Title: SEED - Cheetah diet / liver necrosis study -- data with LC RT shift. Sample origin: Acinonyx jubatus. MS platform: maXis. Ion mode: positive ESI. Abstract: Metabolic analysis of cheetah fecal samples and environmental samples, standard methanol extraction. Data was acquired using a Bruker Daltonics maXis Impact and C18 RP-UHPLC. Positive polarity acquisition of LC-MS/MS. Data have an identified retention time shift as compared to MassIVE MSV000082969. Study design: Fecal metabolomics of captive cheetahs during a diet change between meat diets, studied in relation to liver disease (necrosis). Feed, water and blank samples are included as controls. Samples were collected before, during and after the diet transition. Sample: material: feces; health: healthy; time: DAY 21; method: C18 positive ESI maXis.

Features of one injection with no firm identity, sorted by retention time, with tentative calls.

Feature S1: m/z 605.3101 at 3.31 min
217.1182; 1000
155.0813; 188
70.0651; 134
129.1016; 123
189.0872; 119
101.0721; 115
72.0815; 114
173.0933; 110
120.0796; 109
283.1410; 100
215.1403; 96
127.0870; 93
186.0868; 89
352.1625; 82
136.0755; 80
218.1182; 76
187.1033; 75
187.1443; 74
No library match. No confident formula. By mass alone: 155.0813 C7H11N2O2+, 136.0755 C8H10NO+, 127.0870 C6H11N2O+, 70.0651 C4H8N+.

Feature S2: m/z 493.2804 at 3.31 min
493.2807; 1000 = precursor
265.0863; 673 = C17H13O3+
229.2017; 299 = C11H25N4O+
129.1030; 271 = C6H13N2O+
155.1178; 257 = C8H15N2O+
86.0972; 182 = C5H12N+
266.0906; 167
251.0681; 156 = C14H9N3O2+•
464.2567; 146
120.0807; 117 = C8H10N+
119.0490; 111 = C8H7O+
100.0764; 102 = C5H10NO+
252.0778; 100 = C16H12O3+•
173.1297; 91
72.0826; 85
476.2570; 84
173.0928; 78 = C7H13N2O3+
159.0766; 77 = C6H11N2O3+
Ion C28H37N4O4+, likely [M+H]+ of C28H36N4O4; structure open. This scan alone may not settle the call. Confidence 0.83.
Ranked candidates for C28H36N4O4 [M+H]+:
  0.28 O=C1C2c3cc(ccc3OC2c2ccc(O)cc2)C2CC(O)=NCCCN1CCCCNCCCN2
  0.10 O=C1CC2NCCCNCCCCN(CCCN1)C(=O)C=Cc1ccc(O)c(c1)Oc1ccc2cc1
  0.09 O=C1CC2NCCCNCCCCN(CCCN1)C(=O)C1c3c(cccc32)OC1c1ccc(O)cc1
  0.05 O=C1CC2NCCCCNCCCN(CCCN1)C(=O)C1c3cc2ccc3OC1c1ccc(O)cc1
  0.48 something else

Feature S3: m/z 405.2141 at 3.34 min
188.0707; 1000 = C11H10NO2+
173.1283; 215 = C8H17N2O2+
205.0984; 206
306.1456; 203 = C15H20N3O4+ (loss of C5H9NO)
146.0598; 170 = C9H8NO+
189.0728; 160
128.1077; 149 = C7H14NO+
159.0921; 127 = C10H11N2+
86.0971; 102 = C5H12N+
201.1223; 97 = C9H17N2O3+
245.0869; 93
129.1026; 73 = C6H13N2O+
132.0808; 71 = C9H10N+
120.0809; 68 = C8H10N+
144.0814; 56 = C10H10N+
72.0808; 55 = C4H10N+
155.1187; 55 = C8H15N2O+
206.1016; 51
Likely CC(C)C(N)C(=O)NC(C(=O)NC(Cc1c[nH]c2ccccc12)C(=O)O)C(C)O or a close isomer (C20H28N4O5, [M+H]+). Class: Polypeptides. Confidence 0.72.
Ranked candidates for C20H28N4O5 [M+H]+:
  0.72 CC(C)C(N)C(=O)NC(C(=O)NC(Cc1c[nH]c2ccccc12)C(=O)O)C(C)O
  0.28 something else

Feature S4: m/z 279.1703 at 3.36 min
120.0808; 1000 = C8H10N+ (loss of C7H13NO3)
86.0960; 331 = C5H12N+ (loss of C10H11NO3)
166.0852; 136 = C9H12NO2+ (loss of C6H11NO)
103.0530; 59
85.0870; 48
Tentatively H-Phe-Leu-OH, CC(C)CC(NC(=O)C(N)Cc1ccccc1)C(=O)O or a related isomer (C15H22N2O3, [M+H]+). Class: Carboxylic acids and derivatives. Confidence 0.53.

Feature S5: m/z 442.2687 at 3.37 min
206.1173; 1000 = C12H16NO2+
442.2686; 240 = precursor
205.1337; 215 = C12H17N2O+
207.1203; 159
277.1909; 126 = C16H25N2O2+ (loss of C9H11NO2)
276.2065; 125 = C16H26N3O+ (loss of C9H10O3)
107.0492; 92 = C7H7O+
294.2166; 82 = C16H28N3O2+ (loss of C9H8O2)
425.2427; 82 = C25H33N2O4+ (loss of NH3)
220.1342; 66
149.0583; 53
72.0810; 52 = C4H10N+
120.0800; 44 = C8H10N+
Ion C25H36N3O4+, likely [M+H]+ of C25H35N3O4; structure open. Class: Phenols. Confidence 0.86.
Ranked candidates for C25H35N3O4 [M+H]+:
  0.11 NCCCCN(CCCNC(=O)CCc1ccc(O)cc1)C(=O)CCc1ccc(O)cc1 (in silico)
  0.05 O=C(CCc1ccc(O)cc1)NCCCCNCCCNC(=O)CCc1ccc(O)cc1 (in silico)
  0.84 something else

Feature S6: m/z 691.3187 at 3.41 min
309.1231; 1000 = C18H17N2O3+
175.0866; 330 = C10H11N2O+
283.1439; 313 = C17H19N2O2+
120.0803; 307 = C8H10N+
242.1493; 243 = C11H20N3O3+
310.1266; 234
222.0772; 198
292.0969; 175 = C18H14NO3+
219.1335; 173 = C9H19N2O4+
527.2458; 172 = C24H37N3O10+•
396.1550; 138 = C21H22N3O5+
132.1021; 134 = C6H14NO2+
249.0868; 133 = C12H13N2O4+
264.1042; 126
147.0907; 116 = C9H11N2+
162.0545; 105 = C9H8NO2+
136.0769; 93
131.1188; 80 = C6H15N2O+
Best ion formula, uncertain: C33H47N4O12+. This scan alone may not settle the call. Confidence 0.69.

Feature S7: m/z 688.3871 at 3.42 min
309.1228; 1000 = C18H17N2O3+
242.1478; 371 = C9H18N6O2+•
175.0863; 322 = C10H11N2O+
283.1435; 321 = C17H19N2O2+
219.1335; 240 = C9H19N2O4+
136.0750; 212 = C8H10NO+
292.0965; 191 = C18H14NO3+
189.0867; 184 = C7H13N2O4+
120.0805; 166 = C8H10N+
264.1040; 154
222.0755; 147 = C11H12NO4+
310.1270; 142
173.0897; 105
162.0561; 103
132.1023; 100 = C6H14NO2+
155.0821; 100 = C7H11N2O2+
527.2473; 99
225.1250; 97
Best ion formula, uncertain: C30H54N7O11+. Confidence 0.53.

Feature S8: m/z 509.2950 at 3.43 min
187.1446; 1000 = C9H19N2O2+
215.1382; 430 = C10H19N2O3+
86.0954; 265
120.0809; 174 = C8H10N+
295.1655; 165 = C15H23N2O4+
199.1791; 138
169.0984; 135
116.0702; 135 = C5H10NO2+
188.1467; 135
84.0815; 117 = C5H10N+
129.1026; 99 = C6H13N2O+
136.0765; 92 = C8H10NO+
115.0884; 89
182.0812; 87 = C9H12NO3+
142.1227; 85 = C8H16NO+
147.1124; 80 = C6H15N2O2+
249.1193; 79 = C8H17N4O5+
173.0921; 72 = C7H13N2O3+
Ion C25H41N4O7+, likely [M+H]+ of C25H40N4O7; structure open. Confidence 0.84.
